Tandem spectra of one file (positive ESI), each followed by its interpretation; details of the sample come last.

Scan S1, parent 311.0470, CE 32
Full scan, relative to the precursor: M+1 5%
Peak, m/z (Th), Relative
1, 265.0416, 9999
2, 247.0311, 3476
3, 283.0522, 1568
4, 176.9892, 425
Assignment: Neutral losses: CO to 283.0522, CH2O2 to 265.0416, CH2O2 + H2O to 247.0311. Candidate ion formulas, none certain: C17H12O4P+, score 0.23. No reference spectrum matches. tR 3.2 min.

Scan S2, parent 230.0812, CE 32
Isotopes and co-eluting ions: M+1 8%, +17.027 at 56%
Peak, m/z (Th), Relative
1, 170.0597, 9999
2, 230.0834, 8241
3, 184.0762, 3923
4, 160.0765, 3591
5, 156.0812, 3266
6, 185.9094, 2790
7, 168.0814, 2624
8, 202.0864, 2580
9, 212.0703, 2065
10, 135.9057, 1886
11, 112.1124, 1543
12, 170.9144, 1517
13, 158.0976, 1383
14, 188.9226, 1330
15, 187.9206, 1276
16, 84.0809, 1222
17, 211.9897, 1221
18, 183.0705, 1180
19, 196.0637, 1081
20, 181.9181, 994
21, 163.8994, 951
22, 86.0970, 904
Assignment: Neutral losses: CO to 202.0864, CH2O2 to 184.0762, C2H4O2 to 170.0597, C2H2O3 to 156.0812. By mass alone: 168.0814 C12H10N+, 156.0812 C11H10N+, 86.0970 C5H12N+. No formula scored well. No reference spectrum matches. tR 3.2 min.

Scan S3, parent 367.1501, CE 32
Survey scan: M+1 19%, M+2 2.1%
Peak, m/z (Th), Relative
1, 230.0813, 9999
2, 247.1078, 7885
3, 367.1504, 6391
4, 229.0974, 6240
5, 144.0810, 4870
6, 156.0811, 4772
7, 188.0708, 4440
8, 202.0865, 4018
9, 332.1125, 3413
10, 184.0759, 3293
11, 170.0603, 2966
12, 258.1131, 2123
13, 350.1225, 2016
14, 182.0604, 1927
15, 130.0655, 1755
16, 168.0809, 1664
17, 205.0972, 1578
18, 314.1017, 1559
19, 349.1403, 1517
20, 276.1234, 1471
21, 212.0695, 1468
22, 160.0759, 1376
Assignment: Neutral losses: H2O to 349.1403, H2O + NH3 to 332.1125, C6H10O5 to 205.0972. Candidate ion formulas, none certain: C17H23N2O7+, score 0.93. Top candidate: [M+H]+ of C17H22N2O7. If C17H23N2O7+: fragment formulas: 349.1403 C17H21N2O6+, 332.1125 C17H18NO6+, 314.1017 C17H16NO5+, 276.1234 C15H18NO4+, 258.1131 C15H16NO3+, 247.1078 C13H15N2O3+, 230.0813 C13H12NO3+, 229.0974 C13H13N2O2+, 205.0972 C11H13N2O2+, 202.0865 C12H12NO2+, 188.0708 C11H10NO2+, 184.0759 C12H10NO+, 182.0604 C12H8NO+, 170.0603 C11H8NO+, 168.0809 C12H10N+, 160.0759 C10H10NO+, 156.0811 C11H10N+, 144.0810 C10H10N+, 130.0655 C9H8N+. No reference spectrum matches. tR 3.2 min.

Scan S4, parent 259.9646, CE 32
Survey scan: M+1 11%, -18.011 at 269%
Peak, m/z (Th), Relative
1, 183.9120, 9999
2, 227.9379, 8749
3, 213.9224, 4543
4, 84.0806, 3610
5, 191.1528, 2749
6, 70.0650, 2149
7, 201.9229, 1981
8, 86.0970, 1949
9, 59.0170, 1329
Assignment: Reads as inorganic or metal-containing ion. tR 3.2 min.

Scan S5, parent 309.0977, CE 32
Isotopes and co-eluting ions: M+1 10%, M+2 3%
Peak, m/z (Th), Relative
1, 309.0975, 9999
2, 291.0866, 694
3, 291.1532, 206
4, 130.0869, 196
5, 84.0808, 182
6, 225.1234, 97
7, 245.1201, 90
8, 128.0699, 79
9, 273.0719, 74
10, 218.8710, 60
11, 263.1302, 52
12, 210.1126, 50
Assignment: Neutral losses: H2O to 291.0866. By mass alone: 130.0869 C6H12NO2+, 84.0808 C5H10N+. Often a marker: 84.0808 (lysine or pipecolate immonium); isomers are possible. No formula scored well. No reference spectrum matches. tR 3.1 min.

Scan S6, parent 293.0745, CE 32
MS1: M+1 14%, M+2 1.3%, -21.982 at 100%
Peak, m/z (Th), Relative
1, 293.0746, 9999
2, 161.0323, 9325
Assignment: C11H14N2NaO6+; most likely C11H14N2O6 as [M+Na]+. No structure assigned. tR 3.1 min.
Annotated peaks: m/z 161.0323 C6H6N2NaO2+ | m/z 293.0746 C11H14N2NaO6+ precursor

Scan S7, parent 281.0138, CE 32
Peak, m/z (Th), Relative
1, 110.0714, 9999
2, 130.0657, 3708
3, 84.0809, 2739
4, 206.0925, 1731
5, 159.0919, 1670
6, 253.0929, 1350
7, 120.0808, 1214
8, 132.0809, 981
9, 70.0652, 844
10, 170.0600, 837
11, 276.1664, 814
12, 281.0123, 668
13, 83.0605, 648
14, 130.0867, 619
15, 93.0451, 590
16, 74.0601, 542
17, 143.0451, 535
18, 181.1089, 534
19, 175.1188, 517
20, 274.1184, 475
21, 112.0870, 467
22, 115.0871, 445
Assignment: Reads as inorganic or metal-containing ion. This scan alone may not settle the call. The spectrum may be mixed. tR 3.2 min.

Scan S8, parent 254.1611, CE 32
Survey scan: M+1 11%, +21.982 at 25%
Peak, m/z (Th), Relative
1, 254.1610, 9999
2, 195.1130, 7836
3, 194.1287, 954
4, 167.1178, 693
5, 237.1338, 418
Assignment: Tentatively Verpacamide A, NC(N)=NCCCC1NC(=O)C2CCCN2C1=O or a related isomer (C11H19N5O2, [M+H]+). tR 3.2 min.
Structure candidates for C11H19N5O2 [M+H]+, most likely first: 60% Verpacamide A, NC(N)=NCCCC1NC(=O)C2CCCN2C1=O | 40% none of these
Annotated peaks: m/z 167.1178 C9H15N2O+ | m/z 194.1287 C10H16N3O+ | m/z 195.1130 C10H15N2O2+ | m/z 254.1610 C11H20N5O2+ precursor

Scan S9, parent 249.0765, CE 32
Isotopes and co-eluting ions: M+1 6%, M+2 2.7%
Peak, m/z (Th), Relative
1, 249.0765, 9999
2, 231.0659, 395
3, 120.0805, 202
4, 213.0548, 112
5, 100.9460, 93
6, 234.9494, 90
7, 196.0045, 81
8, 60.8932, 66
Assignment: Neutral losses: H2O to 231.0659, 2 H2O to 213.0548. By mass alone: 120.0805 C8H10N+. Often a marker: 120.0805 (phenylalanine immonium); isomers are possible. No formula scored well. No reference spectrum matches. tR 3.2 min.

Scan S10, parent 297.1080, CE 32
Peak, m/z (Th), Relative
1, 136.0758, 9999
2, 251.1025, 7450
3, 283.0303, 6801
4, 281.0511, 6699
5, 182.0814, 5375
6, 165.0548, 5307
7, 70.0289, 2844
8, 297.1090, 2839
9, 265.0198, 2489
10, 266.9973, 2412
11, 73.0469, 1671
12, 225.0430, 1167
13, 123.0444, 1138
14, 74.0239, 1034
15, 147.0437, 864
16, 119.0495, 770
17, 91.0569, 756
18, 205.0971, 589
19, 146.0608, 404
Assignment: Reads as siloxane background ion. The spectrum may be mixed. tR 3.2 min.

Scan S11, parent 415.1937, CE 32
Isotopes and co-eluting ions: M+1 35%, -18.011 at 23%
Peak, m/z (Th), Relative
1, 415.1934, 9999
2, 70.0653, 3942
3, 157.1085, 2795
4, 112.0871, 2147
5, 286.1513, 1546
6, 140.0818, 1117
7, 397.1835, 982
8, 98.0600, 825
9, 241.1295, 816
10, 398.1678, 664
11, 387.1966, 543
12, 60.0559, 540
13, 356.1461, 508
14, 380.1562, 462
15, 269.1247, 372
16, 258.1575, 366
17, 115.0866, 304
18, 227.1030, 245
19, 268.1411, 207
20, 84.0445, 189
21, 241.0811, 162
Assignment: C16H27N6O7+; most likely C16H26N6O7 as [M+H]+. No structure assigned. tR 3.1 min.
Annotated peaks: m/z 70.0653 C4H8N+ | m/z 84.0445 C4H6NO+ | m/z 98.0600 C5H8NO+ | m/z 112.0871 C5H10N3+ | m/z 115.0866 C5H11N2O+ | m/z 140.0818 C6H10N3O+ | m/z 157.1085 C6H13N4O+ | m/z 227.1030 C10H15N2O4+ | m/z 241.1295 C10H17N4O3+ | m/z 268.1411 C11H18N5O3+ | m/z 269.1247 C11H17N4O4+ | m/z 286.1513 C11H20N5O4+ | m/z 356.1461 C15H22N3O7+ | m/z 380.1562 C16H22N5O6+ | m/z 397.1835 C16H25N6O6+ | m/z 398.1678 C16H24N5O7+ | m/z 415.1934 C16H27N6O7+ precursor

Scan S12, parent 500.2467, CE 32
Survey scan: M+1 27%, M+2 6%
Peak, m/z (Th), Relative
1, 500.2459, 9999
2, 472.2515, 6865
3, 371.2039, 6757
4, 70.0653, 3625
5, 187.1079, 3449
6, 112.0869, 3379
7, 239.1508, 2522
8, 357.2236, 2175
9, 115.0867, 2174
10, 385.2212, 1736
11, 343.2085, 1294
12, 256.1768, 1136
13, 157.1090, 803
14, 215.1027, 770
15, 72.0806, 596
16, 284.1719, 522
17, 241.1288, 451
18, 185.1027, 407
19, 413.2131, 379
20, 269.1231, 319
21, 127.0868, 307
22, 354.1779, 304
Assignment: Neutral losses: CO to 472.2515, C5H7NO3 to 371.2039. By mass alone: 157.1090 C6H13N4O+, 115.0867 C5H11N2O+, 112.0869 C5H10N3+, 72.0806 C4H10N+, 70.0653 C4H8N+. Often a marker: 70.0653 (proline immonium); isomers are possible. No formula scored well. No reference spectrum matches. tR 3.1 min.

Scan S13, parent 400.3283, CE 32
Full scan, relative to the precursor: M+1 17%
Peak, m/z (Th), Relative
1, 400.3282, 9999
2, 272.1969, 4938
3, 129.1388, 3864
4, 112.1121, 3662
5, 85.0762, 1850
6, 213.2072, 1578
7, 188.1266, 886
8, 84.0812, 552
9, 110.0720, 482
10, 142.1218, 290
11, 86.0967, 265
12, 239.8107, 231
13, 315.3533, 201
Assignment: Candidate ion formulas, none certain: C20H42N5O3+, score 0.89. Top candidate: [M+H]+ of C20H41N5O3. If C20H42N5O3+: fragment formulas: 272.1969 C13H26N3O3+, 213.2072 C11H25N4+, 129.1388 C7H17N2+, 112.1121 C7H14N+, 110.0720 C5H8N3+, 86.0967 C5H12N+, 85.0762 C4H9N2+, 84.0812 C5H10N+. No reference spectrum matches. tR 3.0 min.

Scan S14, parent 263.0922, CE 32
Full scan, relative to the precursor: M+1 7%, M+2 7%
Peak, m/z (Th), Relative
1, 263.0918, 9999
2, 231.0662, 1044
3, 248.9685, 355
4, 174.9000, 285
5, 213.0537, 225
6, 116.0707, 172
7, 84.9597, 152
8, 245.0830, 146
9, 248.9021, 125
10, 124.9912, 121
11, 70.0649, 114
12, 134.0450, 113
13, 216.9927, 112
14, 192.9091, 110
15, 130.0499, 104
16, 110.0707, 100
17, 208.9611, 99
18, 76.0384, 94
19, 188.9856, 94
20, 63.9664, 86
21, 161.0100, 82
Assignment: Neutral losses: CH4O to 231.0662. By mass alone: 130.0499 C5H8NO3+, 116.0707 C5H10NO2+, 70.0649 C4H8N+. No formula scored well. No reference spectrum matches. tR 3.2 min.

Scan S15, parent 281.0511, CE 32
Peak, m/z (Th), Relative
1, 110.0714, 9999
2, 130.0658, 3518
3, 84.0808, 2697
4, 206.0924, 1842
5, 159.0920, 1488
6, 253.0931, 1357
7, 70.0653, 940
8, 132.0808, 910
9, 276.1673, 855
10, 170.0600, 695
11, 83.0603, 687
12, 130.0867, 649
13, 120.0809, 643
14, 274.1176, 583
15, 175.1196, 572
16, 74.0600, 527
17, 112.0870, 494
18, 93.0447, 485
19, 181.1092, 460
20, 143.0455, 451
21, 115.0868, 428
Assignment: Reads as siloxane background ion. This scan alone may not settle the call. The spectrum may be mixed. tR 3.2 min.

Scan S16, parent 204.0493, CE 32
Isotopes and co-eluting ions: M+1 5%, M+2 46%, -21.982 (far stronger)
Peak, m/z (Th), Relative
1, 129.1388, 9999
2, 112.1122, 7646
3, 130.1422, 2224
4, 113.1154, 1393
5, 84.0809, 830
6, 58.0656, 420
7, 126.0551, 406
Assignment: The ion is C6H7N5NaO2+. Another ion of the same compound would help confirm this. Much of the strong signal is not assigned to this ion. tR 3.0 min.

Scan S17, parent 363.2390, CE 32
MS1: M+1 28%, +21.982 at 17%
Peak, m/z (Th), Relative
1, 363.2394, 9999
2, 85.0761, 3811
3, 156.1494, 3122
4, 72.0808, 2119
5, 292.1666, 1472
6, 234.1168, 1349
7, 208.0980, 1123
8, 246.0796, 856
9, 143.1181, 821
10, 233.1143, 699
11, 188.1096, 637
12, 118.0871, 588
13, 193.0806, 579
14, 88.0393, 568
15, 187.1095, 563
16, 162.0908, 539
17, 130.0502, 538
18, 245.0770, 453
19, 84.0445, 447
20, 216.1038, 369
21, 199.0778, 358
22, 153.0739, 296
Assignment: By mass alone: 156.1494 C8H18N3+, 143.1181 C7H15N2O+, 130.0502 C5H8NO3+, 88.0393 C3H6NO2+, 85.0761 C4H9N2+, 84.0445 C4H6NO+, 72.0808 C4H10N+. Candidate ion formulas, none certain: C19H31N4O3+, score 0.30. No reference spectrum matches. tR 3.1 min.

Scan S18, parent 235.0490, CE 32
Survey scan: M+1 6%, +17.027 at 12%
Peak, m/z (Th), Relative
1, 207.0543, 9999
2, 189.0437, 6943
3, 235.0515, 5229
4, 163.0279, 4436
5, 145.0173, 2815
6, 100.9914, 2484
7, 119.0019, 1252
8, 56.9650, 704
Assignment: Reads as metal adduct ion. tR 3.2 min.

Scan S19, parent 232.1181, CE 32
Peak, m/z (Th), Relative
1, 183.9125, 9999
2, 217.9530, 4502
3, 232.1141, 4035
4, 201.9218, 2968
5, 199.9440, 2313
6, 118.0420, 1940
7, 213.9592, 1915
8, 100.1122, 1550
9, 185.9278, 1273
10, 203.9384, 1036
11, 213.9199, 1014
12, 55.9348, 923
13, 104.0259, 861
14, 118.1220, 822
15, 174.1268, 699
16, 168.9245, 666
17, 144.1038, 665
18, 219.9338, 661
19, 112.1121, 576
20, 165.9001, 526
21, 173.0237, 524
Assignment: By mass alone: 112.1121 C7H14N+, 100.1122 C6H14N+. No formula scored well. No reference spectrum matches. The spectrum may be mixed. tR 3.1 min.

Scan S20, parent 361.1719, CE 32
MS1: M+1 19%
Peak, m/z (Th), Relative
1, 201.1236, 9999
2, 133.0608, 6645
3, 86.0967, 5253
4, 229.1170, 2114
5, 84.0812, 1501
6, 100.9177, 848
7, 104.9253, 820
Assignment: C14H25N4O7+; most likely C14H24N4O7 as [M+H]+. No structure assigned. tR 3.3 min.
Structure candidates for C14H24N4O7 [M+H]+, most likely first: 15% Asp-Leu-Asn, CC(C)CC(NC(=O)C(N)CC(=O)O)C(=O)NC(CC(N)=O)C(=O)O | 85% none of these
Annotated peaks: m/z 84.0812 C5H10N+ | m/z 86.0967 C5H12N+ | m/z 133.0608 C4H9N2O3+ | m/z 201.1236 C9H17N2O3+

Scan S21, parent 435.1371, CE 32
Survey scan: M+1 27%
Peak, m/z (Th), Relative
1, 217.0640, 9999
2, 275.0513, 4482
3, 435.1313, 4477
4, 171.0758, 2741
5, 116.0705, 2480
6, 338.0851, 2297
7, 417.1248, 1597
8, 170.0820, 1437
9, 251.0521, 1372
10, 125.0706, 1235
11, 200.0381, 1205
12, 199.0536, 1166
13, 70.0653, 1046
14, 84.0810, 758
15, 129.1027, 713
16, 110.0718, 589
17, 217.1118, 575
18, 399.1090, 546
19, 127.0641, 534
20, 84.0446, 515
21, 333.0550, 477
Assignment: By mass alone: 129.1027 C6H13N2O+, 125.0706 C6H9N2O+, 116.0705 C5H10NO2+, 110.0718 C5H8N3+, 84.0810 C5H10N+, 84.0446 C4H6NO+, 70.0653 C4H8N+. No formula scored well. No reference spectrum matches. tR 3.1 min.

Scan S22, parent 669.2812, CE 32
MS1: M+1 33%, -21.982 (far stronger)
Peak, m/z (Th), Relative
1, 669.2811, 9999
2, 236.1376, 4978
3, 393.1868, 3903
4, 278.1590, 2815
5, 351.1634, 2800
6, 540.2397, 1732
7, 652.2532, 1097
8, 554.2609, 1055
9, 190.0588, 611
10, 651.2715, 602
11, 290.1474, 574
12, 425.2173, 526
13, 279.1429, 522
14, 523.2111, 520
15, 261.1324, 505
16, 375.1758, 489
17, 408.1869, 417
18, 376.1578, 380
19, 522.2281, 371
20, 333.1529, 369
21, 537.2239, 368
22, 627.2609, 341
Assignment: C25H42N8NaO12+; most likely C25H42N8O12 as [M+Na]+. No structure assigned. tR 3.1 min.
Annotated peaks: m/z 190.0588 C7H9N3NaO2+ | m/z 236.1376 C10H19N3NaO2+ | m/z 261.1324 C11H18N4NaO2+ | m/z 278.1590 C11H21N5NaO2+ | m/z 279.1429 C11H20N4NaO3+ | m/z 290.1474 C13H21N3NaO3+ | m/z 523.2111 C17H31N8O11+ | m/z 537.2239 C16H34N8NaO11+ | m/z 540.2397 C20H35N7NaO9+ | m/z 627.2609 C24H40N6NaO12+ | m/z 651.2715 C25H40N8NaO11+ | m/z 669.2811 C25H42N8NaO12+ precursor

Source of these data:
Species: Homo sapiens
Instrument: Thermo Q Exactive HF-X Orbitrap
Study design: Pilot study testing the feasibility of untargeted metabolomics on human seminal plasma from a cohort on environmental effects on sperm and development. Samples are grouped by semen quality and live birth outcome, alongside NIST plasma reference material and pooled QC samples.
Birth outcome: Not-live birth
Material: seminal plasma
Clinical group: low semen quality
This injection: seminal quality: LSQ; chromatography: Reversed phase; Acquity UPLC HSS T3 C18 (100 x 2.1mm, 1.8um)
Project: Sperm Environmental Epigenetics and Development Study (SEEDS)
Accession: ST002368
